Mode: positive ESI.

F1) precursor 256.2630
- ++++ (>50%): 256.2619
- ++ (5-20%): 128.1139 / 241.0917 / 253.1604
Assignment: Best ion formula, uncertain: C16H34NO+. A better scan would help confirm this. Observed at 7.1 min.

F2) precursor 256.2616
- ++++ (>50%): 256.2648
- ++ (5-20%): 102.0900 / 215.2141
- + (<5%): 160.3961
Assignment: Best ion formula, uncertain: C16H34NO+. A better scan would help confirm this. Observed at 7.1 min.

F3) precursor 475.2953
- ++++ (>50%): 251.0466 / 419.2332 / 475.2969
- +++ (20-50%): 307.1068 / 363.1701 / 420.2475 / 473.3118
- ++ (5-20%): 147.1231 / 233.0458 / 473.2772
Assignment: Neutral losses: C4H8 to 419.2332. Tentatively bis(2,4-ditert-butylphenyl) hydrogen phosphate, CC(C)(C)c1ccc(OP(=O)(O)Oc2ccc(C(C)(C)C)cc2C(C)(C)C)c(C(C)(C)C)c1 (C28H43O4P, [M+H]+). A better scan would help confirm this. (p = 0.53). Observed at 7.1 min.
Structure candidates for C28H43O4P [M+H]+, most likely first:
  bis(2,4-ditert-butylphenyl) hydrogen phosphate, CC(C)(C)c1ccc(OP(=O)(O)Oc2ccc(C(C)(C)C)cc2C(C)(C)C)c(C(C)(C)C)c1 53%
  bis(3,5-ditert-butylphenyl) hydrogen phosphate, CC(C)(C)c1cc(OP(=O)(O)Oc2cc(C(C)(C)C)cc(C(C)(C)C)c2)cc(C(C)(C)C)c1 3%
  none of these 44%

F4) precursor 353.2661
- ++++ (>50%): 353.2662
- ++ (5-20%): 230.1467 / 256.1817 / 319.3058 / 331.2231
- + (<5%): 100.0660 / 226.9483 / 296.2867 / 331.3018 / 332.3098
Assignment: Composition C19H38NaO4+; not identified further. This ion alone may not settle the call. Observed at 7.2 min.

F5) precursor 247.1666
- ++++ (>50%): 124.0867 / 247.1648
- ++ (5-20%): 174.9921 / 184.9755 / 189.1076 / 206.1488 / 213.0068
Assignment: Composition C12H19N6+; not identified further. A better scan would help confirm this. (p = 0.94). Observed at 7.3 min.

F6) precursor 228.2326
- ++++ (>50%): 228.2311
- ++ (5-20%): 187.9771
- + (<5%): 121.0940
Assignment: Best ion formula, uncertain: C14H30NO+. A better scan would help confirm this. Observed at 7.3 min.

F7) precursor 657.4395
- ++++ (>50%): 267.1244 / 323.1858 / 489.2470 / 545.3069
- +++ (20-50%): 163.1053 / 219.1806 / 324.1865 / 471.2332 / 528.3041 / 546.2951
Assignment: Tentatively CC(C)(C)c1cc(CCC(=O)OCC(CO)(CO)COC(=O)CCc2cc(C(C)(C)C)c(O)c(C(C)(C)C)c2)cc(C(C)(C)C)c1O (C39H60O8, [M+H]+). Class: Benzene and substituted derivatives. A better scan would help confirm this. (p = 0.50). Observed at 7.4 min.
Structure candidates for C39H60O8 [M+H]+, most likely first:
  CC(C)(C)c1cc(CCC(=O)OCC(CO)(CO)COC(=O)CCc2cc(C(C)(C)C)c(O)c(C(C)(C)C)c2)cc(C(C)(C)C)c1O 50%
  CC(C)(C)c1cc(CCC(=O)OCC(C)(COC(=O)CCc2cc(C(C)(C)C)c(O)c(C(C)(C)C)c2)C(O)O)cc(C(C)(C)C)c1O 3%
  none of these 47%

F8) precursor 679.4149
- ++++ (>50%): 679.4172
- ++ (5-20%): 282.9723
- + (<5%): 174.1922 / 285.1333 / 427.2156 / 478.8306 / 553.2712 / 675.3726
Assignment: Best ion formula, uncertain: C39H60NaO8+. This ion alone may not settle the call. Observed at 7.4 min.

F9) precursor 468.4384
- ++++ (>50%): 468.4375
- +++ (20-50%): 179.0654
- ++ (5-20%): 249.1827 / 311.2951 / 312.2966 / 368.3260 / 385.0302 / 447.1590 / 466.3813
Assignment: Best ion formula, uncertain: C29H58NO3+. A better scan would help confirm this. Observed at 7.4 min.

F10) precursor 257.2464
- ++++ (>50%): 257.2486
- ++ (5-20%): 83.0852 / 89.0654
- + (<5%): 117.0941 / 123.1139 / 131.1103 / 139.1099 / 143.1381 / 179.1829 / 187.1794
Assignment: Peaks explained: 139.1099 C9H15O+, 83.0852 C6H11+. Best ion formula, uncertain: C16H33O2+. Observed at 7.6 min.

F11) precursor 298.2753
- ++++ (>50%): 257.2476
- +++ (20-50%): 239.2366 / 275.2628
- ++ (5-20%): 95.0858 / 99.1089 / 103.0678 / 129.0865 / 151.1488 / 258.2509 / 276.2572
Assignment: Composition C18H36NO2+; not identified further. A better scan would help confirm this. (p = 0.92). Observed at 7.6 min.

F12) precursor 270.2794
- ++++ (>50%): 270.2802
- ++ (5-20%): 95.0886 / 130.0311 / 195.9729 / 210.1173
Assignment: Best ion formula, uncertain: C17H36NO+. A better scan would help confirm this. Observed at 7.8 min.

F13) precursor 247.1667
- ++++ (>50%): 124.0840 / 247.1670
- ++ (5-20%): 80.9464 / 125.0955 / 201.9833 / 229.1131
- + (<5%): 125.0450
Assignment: Composition C12H19N6+; not identified further. A better scan would help confirm this. Some main peaks are unassigned, so the spectrum may be mixed. Observed at 7.8 min.

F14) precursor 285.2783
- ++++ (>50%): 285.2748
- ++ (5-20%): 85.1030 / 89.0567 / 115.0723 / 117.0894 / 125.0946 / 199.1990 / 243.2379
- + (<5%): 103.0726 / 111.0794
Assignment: Assigned ions: 125.0946 C8H13O+, 117.0894 C6H13O2+, 111.0794 C7H11O+. Composition C18H37O2+; not identified further. Observed at 8.2 min.

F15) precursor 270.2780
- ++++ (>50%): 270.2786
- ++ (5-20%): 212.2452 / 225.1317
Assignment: Best ion formula, uncertain: C17H36NO+. A better scan would help confirm this. Observed at 8.3 min.

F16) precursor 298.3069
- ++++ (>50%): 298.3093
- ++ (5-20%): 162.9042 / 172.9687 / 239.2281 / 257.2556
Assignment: Best ion formula, uncertain: C19H40NO+. A better scan would help confirm this. Observed at 8.3 min.

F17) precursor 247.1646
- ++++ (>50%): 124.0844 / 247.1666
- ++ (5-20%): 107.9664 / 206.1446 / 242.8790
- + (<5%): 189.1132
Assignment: Composition C12H19N6+; not identified further. A better scan would help confirm this. Some main peaks are unassigned, so the spectrum may be mixed. Observed at 8.4 min.

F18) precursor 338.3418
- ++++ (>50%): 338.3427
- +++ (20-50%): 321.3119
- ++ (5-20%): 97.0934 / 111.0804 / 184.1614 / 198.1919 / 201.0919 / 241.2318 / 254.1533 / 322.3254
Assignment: Main product ions: 321.3119 C22H41O+, 111.0804 C7H11O+. Best ion formula, uncertain: C22H44NO+. Observed at 8.4 min.

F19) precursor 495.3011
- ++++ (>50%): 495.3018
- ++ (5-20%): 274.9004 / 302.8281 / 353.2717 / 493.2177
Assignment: Composition C29H45NaO3P+; not identified further. This ion alone may not settle the call. Observed at 8.4 min.

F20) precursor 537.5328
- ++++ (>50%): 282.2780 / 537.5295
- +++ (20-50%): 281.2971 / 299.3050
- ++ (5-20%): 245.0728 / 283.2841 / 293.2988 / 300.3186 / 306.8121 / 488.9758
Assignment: Main product ions: 299.3050 C18H39N2O+, 282.2780 C18H36NO+, 281.2971 C18H37N2+. Tentatively N-[2-(hexadecanoylamino)ethyl]hexadecanamide, CCCCCCCCCCCCCCCC(=O)NCCNC(=O)CCCCCCCCCCCCCCC or a related isomer (C34H68N2O2, [M+H]+). Class: Fatty Acyls. (p = 0.69). Observed at 8.5 min.
Structure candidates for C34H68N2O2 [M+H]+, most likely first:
  N-[2-(hexadecanoylamino)ethyl]hexadecanamide, CCCCCCCCCCCCCCCC(=O)NCCNC(=O)CCCCCCCCCCCCCCC 69%
  none of these 31%

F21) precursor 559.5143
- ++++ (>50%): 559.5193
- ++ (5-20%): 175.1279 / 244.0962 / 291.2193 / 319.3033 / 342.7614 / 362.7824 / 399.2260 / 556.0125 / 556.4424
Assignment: Best ion formula, uncertain: C34H68N2NaO2+. This ion alone may not settle the call. Observed at 8.5 min.

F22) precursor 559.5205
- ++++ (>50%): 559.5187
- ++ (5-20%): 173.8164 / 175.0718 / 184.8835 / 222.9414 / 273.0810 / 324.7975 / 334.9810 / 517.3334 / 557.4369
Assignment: Best ion formula, uncertain: C34H68N2NaO2+. This ion alone may not settle the call. Observed at 8.6 min.

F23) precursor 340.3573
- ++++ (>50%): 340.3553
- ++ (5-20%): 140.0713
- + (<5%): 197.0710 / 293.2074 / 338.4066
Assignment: Best ion formula, uncertain: C22H46NO+. A better scan would help confirm this. Observed at 8.6 min.

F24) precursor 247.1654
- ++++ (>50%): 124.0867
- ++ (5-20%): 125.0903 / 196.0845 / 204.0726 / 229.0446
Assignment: Best ion formula, uncertain: C12H19N6+. A better scan would help confirm this. (p = 0.90). Observed at 8.9 min.

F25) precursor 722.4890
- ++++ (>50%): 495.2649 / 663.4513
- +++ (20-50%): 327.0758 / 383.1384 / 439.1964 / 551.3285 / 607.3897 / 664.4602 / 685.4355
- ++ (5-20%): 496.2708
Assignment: Peaks explained: 663.4513 C42H64O4P+, 607.3897 C38H56O4P+, 551.3285 C34H48O4P+, 495.2649 C30H40O4P+. Best ion formula, uncertain: C44H69NO5P+. (p = 0.58). Observed at 9.2 min.

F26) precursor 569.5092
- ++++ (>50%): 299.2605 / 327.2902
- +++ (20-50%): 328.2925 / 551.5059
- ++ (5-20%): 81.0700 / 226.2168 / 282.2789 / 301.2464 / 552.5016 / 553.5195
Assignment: Fragment formulas: 551.5059 C35H67O4+, 327.2902 C20H39O3+, 81.0700 C6H9+. Composition C35H69O5+; not identified further. Observed at 9.3 min.

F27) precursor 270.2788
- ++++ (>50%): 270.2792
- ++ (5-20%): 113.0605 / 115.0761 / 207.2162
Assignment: Best ion formula, uncertain: C17H36NO+. A better scan would help confirm this. Observed at 9.3 min.

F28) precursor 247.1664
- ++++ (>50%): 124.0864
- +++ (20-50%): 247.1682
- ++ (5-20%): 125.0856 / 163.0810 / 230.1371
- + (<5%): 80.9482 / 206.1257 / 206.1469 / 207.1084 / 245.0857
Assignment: Best ion formula, uncertain: C12H19N6+. A better scan would help confirm this. (p = 0.90). Observed at 9.9 min.

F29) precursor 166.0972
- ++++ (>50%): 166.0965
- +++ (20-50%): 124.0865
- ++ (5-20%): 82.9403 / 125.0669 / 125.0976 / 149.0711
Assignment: Neutral losses: NH3 to 149.0711, C2H2O to 124.0865. Peaks explained: 149.0711 C8H9N2O+, 124.0865 C6H10N3+. Best ion formula, uncertain: C8H12N3O+. (p = 0.71). Observed at 9.9 min.

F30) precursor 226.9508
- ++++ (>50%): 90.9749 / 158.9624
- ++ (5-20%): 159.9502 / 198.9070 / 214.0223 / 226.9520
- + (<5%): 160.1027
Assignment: Likely salt cluster ion: C3HO4F3Na3+. A better scan would help confirm this. (p = 0.95). Observed at 9.9 min.

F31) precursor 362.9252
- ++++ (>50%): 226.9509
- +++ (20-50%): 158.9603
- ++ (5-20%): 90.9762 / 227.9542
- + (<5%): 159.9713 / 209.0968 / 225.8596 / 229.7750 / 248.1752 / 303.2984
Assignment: Likely inorganic or metal-containing ion. (p = 0.80). Observed at 9.9 min.

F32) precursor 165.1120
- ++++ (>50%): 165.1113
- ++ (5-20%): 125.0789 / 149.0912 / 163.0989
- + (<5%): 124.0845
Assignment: Composition C8H13N4+; not identified further. A better scan would help confirm this. Observed at 9.9 min.

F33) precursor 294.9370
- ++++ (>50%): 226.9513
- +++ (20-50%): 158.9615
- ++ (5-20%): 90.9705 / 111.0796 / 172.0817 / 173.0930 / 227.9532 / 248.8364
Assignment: Likely salt cluster ion: C4H4O8Na5+. A better scan would help confirm this. (p = 0.94). Observed at 9.9 min.

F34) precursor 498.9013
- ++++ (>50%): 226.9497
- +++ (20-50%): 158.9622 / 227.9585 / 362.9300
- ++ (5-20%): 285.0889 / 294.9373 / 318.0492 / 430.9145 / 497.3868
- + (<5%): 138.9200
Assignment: Likely inorganic or metal-containing ion. (p = 0.80). Observed at 9.9 min.

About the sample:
Source: Staphylococcus aureus
Instrument: maXis
This injection: material: bacterial isolate extract; extract: ethyl acetate/methanol 50/50, SPE Oasis HLB; clinical group: atopic dermatitis
Dataset: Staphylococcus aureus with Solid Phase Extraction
Keywords: metabolomics, LC-MS
